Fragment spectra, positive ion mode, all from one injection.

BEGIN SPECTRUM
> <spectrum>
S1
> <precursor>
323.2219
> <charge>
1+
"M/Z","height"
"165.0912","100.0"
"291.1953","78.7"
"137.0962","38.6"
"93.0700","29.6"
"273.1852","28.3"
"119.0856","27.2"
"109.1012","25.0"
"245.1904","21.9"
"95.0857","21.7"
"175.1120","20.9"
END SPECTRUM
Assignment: A weak lead: FA 18:4;O2 methyl ester, C19H30O4, [M+H]+. Estimated probability 0.55. tR 9.9 min.
Peak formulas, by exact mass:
- 93.0700 C7H9+
- 95.0857 C7H11+
- 109.1012 C8H13+
- 119.0856 C9H11+
- 137.0962 C9H13O+
- 165.0912 C10H13O2+
- 175.1120 C12H15O+
- 245.1904 C17H25O+ loss of C2H6O3
- 273.1852 C18H25O2+ loss of CH6O2
- 291.1953 C18H27O3+ loss of CH4O

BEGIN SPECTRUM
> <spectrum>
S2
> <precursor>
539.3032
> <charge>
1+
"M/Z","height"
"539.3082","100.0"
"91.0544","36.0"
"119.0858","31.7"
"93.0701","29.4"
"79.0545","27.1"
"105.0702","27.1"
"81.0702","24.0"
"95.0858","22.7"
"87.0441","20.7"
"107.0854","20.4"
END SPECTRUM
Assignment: Ranked ion formulas (unconfirmed): C29H47O7S+ 0.71. If right, neutral C29H46O7S, [M+H]+. If C29H47O7S+: fragments: 119.0858 C9H11+, 107.0854 C8H11+, 105.0702 C8H9+, 95.0858 C7H11+, 93.0701 C7H9+, 91.0544 C7H7+, 87.0441 C4H7O2+, 81.0702 C6H9+, 79.0545 C6H7+. tR 9.9 min.

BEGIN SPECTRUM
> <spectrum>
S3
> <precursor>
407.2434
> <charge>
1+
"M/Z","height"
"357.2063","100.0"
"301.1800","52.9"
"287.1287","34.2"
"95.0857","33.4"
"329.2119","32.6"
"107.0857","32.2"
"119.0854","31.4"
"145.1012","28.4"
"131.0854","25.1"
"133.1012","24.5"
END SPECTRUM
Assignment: Ion C23H35O6+, likely [M+H]+ of C23H34O6; structure open. Estimated probability 0.87. tR 10.0 min.
Peak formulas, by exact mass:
- 95.0857 C7H11+
- 107.0857 C8H11+
- 119.0854 C9H11+
- 131.0854 C10H11+
- 133.1012 C10H13+
- 145.1012 C11H13+
- 301.1800 C19H25O3+
- 329.2119 C21H29O3+ loss of C2H6O3
- 357.2063 C22H29O4+ loss of CH6O2

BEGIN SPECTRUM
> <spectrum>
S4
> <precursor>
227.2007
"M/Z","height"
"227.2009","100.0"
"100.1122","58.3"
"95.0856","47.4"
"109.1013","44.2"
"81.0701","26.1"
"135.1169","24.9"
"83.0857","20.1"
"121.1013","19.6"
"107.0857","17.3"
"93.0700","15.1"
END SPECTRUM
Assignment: Ion C14H27O2+, likely [M+H]+ of C14H26O2; structure open. Estimated probability 0.95. tR 10.0 min.
Peak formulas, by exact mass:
- 81.0701 C6H9+
- 83.0857 C6H11+
- 93.0700 C7H9+
- 95.0856 C7H11+
- 107.0857 C8H11+
- 109.1013 C8H13+
- 121.1013 C9H13+
- 227.2009 precursor

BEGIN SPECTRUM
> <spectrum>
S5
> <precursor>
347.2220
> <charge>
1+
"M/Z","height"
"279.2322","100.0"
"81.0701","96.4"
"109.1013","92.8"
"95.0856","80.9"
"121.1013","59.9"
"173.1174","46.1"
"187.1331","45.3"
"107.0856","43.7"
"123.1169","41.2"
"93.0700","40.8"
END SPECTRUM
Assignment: Ion C21H31O4+, likely [M+H]+ of C21H30O4; structure open. This scan alone may not settle the call. Estimated probability 0.77. tR 10.0 min.
Peak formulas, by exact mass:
- 81.0701 C6H9+
- 93.0700 C7H9+
- 95.0856 C7H11+
- 107.0856 C8H11+
- 109.1013 C8H13+
- 121.1013 C9H13+
- 123.1169 C9H15+
- 173.1174 C9H17O3+
- 187.1331 C10H19O3+

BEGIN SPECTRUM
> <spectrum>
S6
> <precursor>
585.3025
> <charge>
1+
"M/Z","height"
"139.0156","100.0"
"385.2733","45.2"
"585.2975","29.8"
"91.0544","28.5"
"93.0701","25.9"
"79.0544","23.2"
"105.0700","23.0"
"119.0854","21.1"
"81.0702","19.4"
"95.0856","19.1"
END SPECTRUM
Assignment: Ranked ion formulas (unconfirmed): C26H50O12P+ 0.45; C31H46NaO9+ 0.11. Fragments with one fitting formula: 119.0854 C9H11+, 105.0700 C8H9+, 95.0856 C7H11+, 93.0701 C7H9+, 91.0544 C7H7+, 81.0702 C6H9+, 79.0544 C6H7+. Commonly read as 91.0544 (benzyl or tropylium), though other structures fit. tR 10.0 min.

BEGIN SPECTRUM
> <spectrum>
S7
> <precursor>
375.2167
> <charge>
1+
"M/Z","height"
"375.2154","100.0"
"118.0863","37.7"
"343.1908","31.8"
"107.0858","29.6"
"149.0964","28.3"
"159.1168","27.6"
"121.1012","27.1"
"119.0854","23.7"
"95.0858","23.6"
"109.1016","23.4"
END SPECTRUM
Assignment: The ion is C22H31O5+. Estimated probability 1.00. tR 10.1 min.
Peak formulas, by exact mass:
- 95.0858 C7H11+
- 107.0858 C8H11+
- 109.1016 C8H13+
- 119.0854 C9H11+
- 121.1012 C9H13+
- 149.0964 C10H13O+
- 159.1168 C12H15+
- 343.1908 C21H27O4+ loss of CH4O
- 375.2154 precursor

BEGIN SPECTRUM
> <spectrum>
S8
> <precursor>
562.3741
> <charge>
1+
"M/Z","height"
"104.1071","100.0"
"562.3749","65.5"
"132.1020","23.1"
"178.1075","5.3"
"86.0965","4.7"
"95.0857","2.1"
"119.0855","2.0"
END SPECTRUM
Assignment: Ion formula probably C32H52NO7+. Likely class: Glycerolipids. Estimated probability 0.85. tR 10.1 min.
Peak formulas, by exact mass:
- 86.0965 C5H12N+
- 104.1071 C5H14NO+
- 132.1020 C6H14NO2+
- 178.1075 C7H16NO4+
- 562.3749 precursor

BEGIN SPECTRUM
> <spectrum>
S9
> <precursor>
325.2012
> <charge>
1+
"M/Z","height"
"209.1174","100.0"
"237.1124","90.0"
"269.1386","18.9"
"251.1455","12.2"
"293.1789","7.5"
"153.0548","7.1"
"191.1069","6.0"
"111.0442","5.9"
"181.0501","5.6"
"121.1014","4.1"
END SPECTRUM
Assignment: Ion C18H29O5+, likely [M+H]+ of C18H28O5; structure open. Estimated probability 0.81. tR 10.1 min.
Peak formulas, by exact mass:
- 111.0442 C6H7O2+
- 121.1014 C9H13+
- 153.0548 C8H9O3+
- 181.0501 C9H9O4+
- 191.1069 C12H15O2+
- 209.1174 C12H17O3+
- 237.1124 C13H17O4+ loss of C5H12O
- 269.1386 C14H21O5+ loss of C4H8

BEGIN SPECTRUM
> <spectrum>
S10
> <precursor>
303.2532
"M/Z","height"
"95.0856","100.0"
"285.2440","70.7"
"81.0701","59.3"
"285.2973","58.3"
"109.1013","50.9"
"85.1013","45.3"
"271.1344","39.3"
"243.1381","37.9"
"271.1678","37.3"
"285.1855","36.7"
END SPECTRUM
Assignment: The ion is C17H35O4+. This scan alone may not settle the call. tR 10.1 min.

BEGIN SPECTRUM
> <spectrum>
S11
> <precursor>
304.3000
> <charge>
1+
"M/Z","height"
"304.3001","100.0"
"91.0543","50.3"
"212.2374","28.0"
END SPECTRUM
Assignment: [M]+ of C21H38N: Benzododecinium, CCCCCCCCCCCC[N+](C)(C)Cc1ccccc1, or an isomer much like it. Likely class: Benzene and substituted derivatives. Estimated probability 0.97. tR 10.2 min.
Chance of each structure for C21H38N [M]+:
- Benzododecinium, CCCCCCCCCCCC[N+](C)(C)Cc1ccccc1 97%
- none of these 3%
Peak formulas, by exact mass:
- 91.0543 C7H7+
- 212.2374 C14H30N+ loss of C7H8
- 304.3001 precursor

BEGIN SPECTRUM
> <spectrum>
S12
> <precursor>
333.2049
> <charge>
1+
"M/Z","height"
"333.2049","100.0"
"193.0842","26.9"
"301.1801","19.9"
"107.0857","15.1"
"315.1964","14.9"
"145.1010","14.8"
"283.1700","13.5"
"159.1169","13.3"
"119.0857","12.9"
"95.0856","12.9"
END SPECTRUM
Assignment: Ion formula probably C20H29O4+. This scan alone may not settle the call. Estimated probability 0.90. tR 10.2 min.
Chance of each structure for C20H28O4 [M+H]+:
- COC12CCC3(C)C(CCC4C5(C)CCCC43OC5=O)(C1)C(=O)C2 6%
- COC(=O)C1(C)CCCC2(C)C3=CC(=O)OC(C(C)C)C3=CCC12 4%
- COC(=O)C1CC(=O)CC2(C)C1CCC13CC(CCC12)C(C)C3=O 3%
- Gibberellin A12, C=C1CC23CC1CCC2C1(C)CCCC(C)(C(=O)O)C1C3C(=O)O 3%
- none of these 84%
Peak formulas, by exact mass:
- 95.0856 C7H11+
- 107.0857 C8H11+
- 119.0857 C9H11+
- 145.1010 C11H13+
- 159.1169 C12H15+
- 283.1700 C19H23O2+ loss of CH6O2
- 301.1801 C19H25O3+ loss of CH4O
- 315.1964 C20H27O3+ loss of H2O
- 333.2049 precursor

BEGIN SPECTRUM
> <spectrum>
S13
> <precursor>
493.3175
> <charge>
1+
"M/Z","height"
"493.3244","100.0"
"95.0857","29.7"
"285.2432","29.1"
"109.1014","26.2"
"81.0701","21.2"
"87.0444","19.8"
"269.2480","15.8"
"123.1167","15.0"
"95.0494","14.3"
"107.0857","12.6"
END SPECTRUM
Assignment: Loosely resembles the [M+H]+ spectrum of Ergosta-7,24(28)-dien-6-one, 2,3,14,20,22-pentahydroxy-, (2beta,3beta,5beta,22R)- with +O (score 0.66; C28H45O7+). Ranked ion formulas (unconfirmed): C28H45O7+ 0.32; C29H41N4O3+ 0.30. Fragments with one fitting formula: 123.1167 C9H15+, 109.1014 C8H13+, 107.0857 C8H11+, 95.0857 C7H11+, 95.0494 C6H7O+, 87.0444 C4H7O2+, 81.0701 C6H9+. tR 10.2 min.

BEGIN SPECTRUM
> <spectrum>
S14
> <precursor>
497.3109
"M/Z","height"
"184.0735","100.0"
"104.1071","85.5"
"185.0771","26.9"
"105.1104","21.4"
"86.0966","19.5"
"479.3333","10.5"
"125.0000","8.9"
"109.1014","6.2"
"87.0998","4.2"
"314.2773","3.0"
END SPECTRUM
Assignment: Fragments with one fitting formula: 109.1014 C8H13+, 104.1071 C5H14NO+, 86.0966 C5H12N+. Commonly read as 104.1071 (choline), though other structures fit. tR 10.2 min.

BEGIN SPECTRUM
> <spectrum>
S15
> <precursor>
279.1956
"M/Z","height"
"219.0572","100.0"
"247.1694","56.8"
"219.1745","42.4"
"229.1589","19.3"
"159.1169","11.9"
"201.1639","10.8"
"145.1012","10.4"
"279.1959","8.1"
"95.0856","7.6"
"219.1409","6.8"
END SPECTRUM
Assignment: The ion is C17H27O3+. Estimated probability 1.00. tR 10.3 min.
Peak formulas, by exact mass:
- 95.0856 C7H11+
- 145.1012 C11H13+
- 159.1169 C12H15+
- 201.1639 C15H21+ loss of C2H6O3
- 219.1745 C15H23O+ loss of C2H4O2
- 229.1589 C16H21O+ loss of CH6O2
- 247.1694 C16H23O2+ loss of CH4O
- 279.1959 precursor

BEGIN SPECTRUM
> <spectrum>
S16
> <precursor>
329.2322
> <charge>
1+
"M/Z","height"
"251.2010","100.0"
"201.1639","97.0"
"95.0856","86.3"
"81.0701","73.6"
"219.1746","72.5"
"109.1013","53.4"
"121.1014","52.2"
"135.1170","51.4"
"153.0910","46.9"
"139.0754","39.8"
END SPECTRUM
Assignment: Ion C18H33O5+, likely [M+H]+ of C18H32O5; structure open. Estimated probability 0.87. tR 10.3 min.
Peak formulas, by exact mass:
- 81.0701 C6H9+
- 95.0856 C7H11+
- 109.1013 C8H13+
- 121.1014 C9H13+
- 135.1170 C10H15+
- 139.0754 C8H11O2+
- 153.0910 C9H13O2+
- 201.1639 C15H21+
- 219.1746 C15H23O+
- 251.2010 C16H27O2+ loss of C2H6O3

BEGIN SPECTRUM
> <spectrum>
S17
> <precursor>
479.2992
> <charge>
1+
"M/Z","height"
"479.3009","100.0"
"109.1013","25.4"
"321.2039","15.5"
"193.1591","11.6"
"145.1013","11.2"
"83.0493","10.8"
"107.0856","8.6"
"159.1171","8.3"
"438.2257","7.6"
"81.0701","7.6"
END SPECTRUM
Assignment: Ion C25H44NaO7+, likely [M+Na]+ of C25H44O7; structure open. Estimated probability 0.75. tR 10.3 min.
Peak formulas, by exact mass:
- 81.0701 C6H9+
- 83.0493 C5H7O+
- 107.0856 C8H11+
- 109.1013 C8H13+
- 145.1013 C11H13+
- 159.1171 C12H15+
- 193.1591 C13H21O+
- 321.2039 C17H30NaO4+
- 479.3009 precursor

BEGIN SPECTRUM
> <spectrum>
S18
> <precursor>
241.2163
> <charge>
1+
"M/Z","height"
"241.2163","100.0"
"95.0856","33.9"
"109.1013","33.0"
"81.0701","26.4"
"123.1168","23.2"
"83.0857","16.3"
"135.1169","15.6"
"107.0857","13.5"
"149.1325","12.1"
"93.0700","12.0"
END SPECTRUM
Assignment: Ion C15H29O2+, likely [M+H]+ of C15H28O2; structure open. Estimated probability 0.88. tR 10.3 min.
Peak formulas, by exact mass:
- 81.0701 C6H9+
- 83.0857 C6H11+
- 93.0700 C7H9+
- 95.0856 C7H11+
- 107.0857 C8H11+
- 109.1013 C8H13+
- 123.1168 C9H15+
- 241.2163 precursor

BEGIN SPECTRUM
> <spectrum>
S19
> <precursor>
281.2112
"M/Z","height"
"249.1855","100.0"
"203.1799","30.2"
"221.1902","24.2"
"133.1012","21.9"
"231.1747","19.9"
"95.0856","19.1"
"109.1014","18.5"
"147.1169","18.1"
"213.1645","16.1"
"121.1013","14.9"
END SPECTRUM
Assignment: A weak lead: FA 16:3;O methyl ester, C17H28O3, [M+H]+. Estimated probability 0.66. tR 10.4 min.
Peak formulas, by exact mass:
- 95.0856 C7H11+
- 109.1014 C8H13+
- 121.1013 C9H13+
- 133.1012 C10H13+
- 147.1169 C11H15+
- 203.1799 C15H23+ loss of C2H6O3
- 213.1645 C16H21+ loss of CH8O3
- 221.1902 C15H25O+ loss of C2H4O2
- 231.1747 C16H23O+ loss of CH6O2
- 249.1855 C16H25O2+ loss of CH4O

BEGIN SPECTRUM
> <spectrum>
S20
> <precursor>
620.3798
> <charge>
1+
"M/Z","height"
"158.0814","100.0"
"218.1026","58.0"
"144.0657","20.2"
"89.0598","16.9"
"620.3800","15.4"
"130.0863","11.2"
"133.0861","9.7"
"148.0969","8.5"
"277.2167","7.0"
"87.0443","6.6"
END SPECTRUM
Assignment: Ranked ion formulas (unconfirmed): C34H54NO9+ 0.79. If C34H54NO9+: main product ions: 277.2167 C18H29O2+, 218.1026 C9H16NO5+, 158.0814 C7H12NO3+, 87.0443 C4H7O2+. tR 10.4 min.

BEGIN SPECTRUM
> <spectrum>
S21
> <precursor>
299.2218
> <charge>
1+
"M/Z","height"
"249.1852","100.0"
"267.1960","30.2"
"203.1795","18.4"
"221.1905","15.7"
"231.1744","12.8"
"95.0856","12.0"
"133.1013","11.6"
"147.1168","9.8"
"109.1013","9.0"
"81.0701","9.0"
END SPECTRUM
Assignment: A weak lead: FA 16:2;O2 methyl ester, C17H30O4, [M+H]+. Estimated probability 0.55. tR 10.4 min.
Peak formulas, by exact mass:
- 81.0701 C6H9+
- 95.0856 C7H11+
- 109.1013 C8H13+
- 133.1013 C10H13+
- 147.1168 C11H15+
- 203.1795 C15H23+ loss of C2H8O4
- 221.1905 C15H25O+ loss of C2H6O3
- 231.1744 C16H23O+ loss of CH8O3
- 249.1852 C16H25O2+ loss of CH6O2
- 267.1960 C16H27O3+ loss of CH4O

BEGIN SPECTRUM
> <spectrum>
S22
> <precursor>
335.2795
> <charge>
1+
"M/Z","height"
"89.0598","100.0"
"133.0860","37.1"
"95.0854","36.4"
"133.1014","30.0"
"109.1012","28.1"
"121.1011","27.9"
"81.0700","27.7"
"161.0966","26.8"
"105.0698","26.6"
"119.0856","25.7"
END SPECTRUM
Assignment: Ion C18H39O5+, likely [M+H]+ of C18H38O5; structure open. Likely class: Organooxygen compounds. This scan alone may not settle the call. Estimated probability 0.90. tR 10.4 min.
Chance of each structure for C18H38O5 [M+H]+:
- 2-[2-[2-(2-decoxyethoxy)ethoxy]ethoxy]ethanol, CCCCCCCCCCOCCOCCOCCOCCO 26%
- none of these 74%
Peak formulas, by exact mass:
- 81.0700 C6H9+
- 95.0854 C7H11+
- 105.0698 C8H9+
- 109.1012 C8H13+
- 119.0856 C9H11+
- 121.1011 C9H13+
- 133.1014 C10H13+

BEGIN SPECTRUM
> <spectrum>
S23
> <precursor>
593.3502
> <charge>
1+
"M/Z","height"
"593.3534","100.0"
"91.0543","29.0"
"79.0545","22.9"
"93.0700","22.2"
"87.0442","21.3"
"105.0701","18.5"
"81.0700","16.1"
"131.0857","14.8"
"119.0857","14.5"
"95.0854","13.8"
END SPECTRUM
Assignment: Fragments with one fitting formula: 131.0857 C10H11+, 119.0857 C9H11+, 105.0701 C8H9+, 95.0854 C7H11+, 93.0700 C7H9+, 91.0543 C7H7+, 87.0442 C4H7O2+, 81.0700 C6H9+, 79.0545 C6H7+. Commonly read as 91.0543 (benzyl or tropylium), though other structures fit. tR 10.4 min.

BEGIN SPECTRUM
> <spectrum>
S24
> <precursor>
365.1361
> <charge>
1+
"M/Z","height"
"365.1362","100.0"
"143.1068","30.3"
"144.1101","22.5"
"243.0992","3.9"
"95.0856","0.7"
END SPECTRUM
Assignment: Ion C20H22NaO5+, likely [M+Na]+ of C20H22O5; structure open. This scan alone may not settle the call. Estimated probability 0.84. tR 10.5 min.
Peak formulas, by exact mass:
- 143.1068 C8H15O2+
- 243.0992 C13H16NaO3+
- 365.1362 precursor

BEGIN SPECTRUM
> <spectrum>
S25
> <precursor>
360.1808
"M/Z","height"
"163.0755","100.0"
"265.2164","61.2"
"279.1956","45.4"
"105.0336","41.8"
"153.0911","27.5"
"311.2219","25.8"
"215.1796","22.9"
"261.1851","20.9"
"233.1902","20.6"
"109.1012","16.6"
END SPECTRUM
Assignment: Ion formula probably C20H26NO5+. This scan alone may not settle the call. Estimated probability 0.85. tR 10.5 min.
Peak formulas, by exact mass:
- 105.0336 C7H5O+
- 109.1012 C8H13+
- 153.0911 C9H13O2+
- 163.0755 C10H11O2+
- 215.1796 C16H23+
- 261.1851 C17H25O2+ loss of C3HNO3

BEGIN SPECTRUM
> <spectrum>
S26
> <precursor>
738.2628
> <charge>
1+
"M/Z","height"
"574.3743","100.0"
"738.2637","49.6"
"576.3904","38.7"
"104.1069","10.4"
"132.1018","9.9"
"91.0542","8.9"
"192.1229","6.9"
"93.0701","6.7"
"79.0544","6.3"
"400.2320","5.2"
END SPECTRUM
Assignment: Fragments with one fitting formula: 132.1018 C6H14NO2+, 104.1069 C5H14NO+, 93.0701 C7H9+, 91.0542 C7H7+, 79.0544 C6H7+. tR 10.6 min.

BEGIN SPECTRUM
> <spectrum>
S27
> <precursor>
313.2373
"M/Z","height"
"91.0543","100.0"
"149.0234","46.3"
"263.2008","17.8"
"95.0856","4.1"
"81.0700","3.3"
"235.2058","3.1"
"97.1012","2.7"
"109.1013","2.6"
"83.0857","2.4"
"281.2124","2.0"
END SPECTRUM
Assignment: A weak lead: FA 17:2;O2 methyl ester, C18H32O4, [M+H]+. Estimated probability 0.51. tR 10.6 min.
Peak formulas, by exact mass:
- 91.0543 C7H7+
- 95.0856 C7H11+
- 263.2008 C17H27O2+ loss of CH6O2

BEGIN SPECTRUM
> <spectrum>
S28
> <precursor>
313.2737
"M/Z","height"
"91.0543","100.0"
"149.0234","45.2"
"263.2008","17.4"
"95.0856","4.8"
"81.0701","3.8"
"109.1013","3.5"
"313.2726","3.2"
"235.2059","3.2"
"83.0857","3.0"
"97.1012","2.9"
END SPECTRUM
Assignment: A weak lead: MG 16:0, C19H38O4, [M+H-H2O]+. Estimated probability 0.55. tR 10.6 min.
Peak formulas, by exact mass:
- 91.0543 C7H7+
- 95.0856 C7H11+
- 313.2726 precursor

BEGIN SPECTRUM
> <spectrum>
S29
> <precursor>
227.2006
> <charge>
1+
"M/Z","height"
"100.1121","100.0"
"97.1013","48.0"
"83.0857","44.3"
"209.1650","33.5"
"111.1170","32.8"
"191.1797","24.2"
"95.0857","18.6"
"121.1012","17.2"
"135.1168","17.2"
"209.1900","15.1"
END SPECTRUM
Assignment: The ion is C14H27O2+. Estimated probability 1.00. tR 10.6 min.
Peak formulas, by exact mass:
- 83.0857 C6H11+
- 95.0857 C7H11+
- 97.1013 C7H13+
- 111.1170 C8H15+
- 121.1012 C9H13+
- 191.1797 C14H23+ loss of 2 H2O
- 209.1900 C14H25O+ loss of H2O

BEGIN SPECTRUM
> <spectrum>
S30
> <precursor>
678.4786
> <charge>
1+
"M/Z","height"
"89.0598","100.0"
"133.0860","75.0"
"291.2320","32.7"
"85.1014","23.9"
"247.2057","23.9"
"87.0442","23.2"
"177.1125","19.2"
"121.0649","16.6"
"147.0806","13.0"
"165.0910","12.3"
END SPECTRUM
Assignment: Tentatively CCCCCCCCCc1ccc(OCCOCCOCCOCCOCCOCCOCCOCCOCCOCCO)cc1 or a related isomer (C35H64O11, [M+NH4]+). Likely class: Phenol ethers. Estimated probability 0.52. tR 10.7 min.
Chance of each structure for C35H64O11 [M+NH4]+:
- CCCCCCCCCc1ccc(OCCOCCOCCOCCOCCOCCOCCOCCOCCOCCO)cc1 18%
- CCCCCCC(C)(C)c1ccc(OCCOCCOCCOCCOCCOCCOCCOCCOCCOCCO)cc1 14%
- CC(C)CC(C)CC(C)c1ccc(OCCOCCOCCOCCOCCOCCOCCOCCOCCOCCO)cc1 6%
- none of these 62%
Peak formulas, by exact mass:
- 85.1014 C6H13+
- 87.0442 C4H7O2+
- 89.0598 C4H9O2+
- 121.0649 C8H9O+
- 133.0860 C6H13O3+
- 147.0806 C10H11O+
- 165.0910 C10H13O2+
- 177.1125 C8H17O4+
- 247.2057 C17H27O+
- 291.2320 C19H31O2+

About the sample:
Source given for the study: environmental samples
Instrument: Q Exactive
Extract: solid phase extraction (PPL), methanol
Method: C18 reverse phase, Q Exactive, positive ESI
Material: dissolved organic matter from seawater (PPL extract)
Title: Lab ETNP 2017 and 2018
Keywords: DOM, marine metabolomes
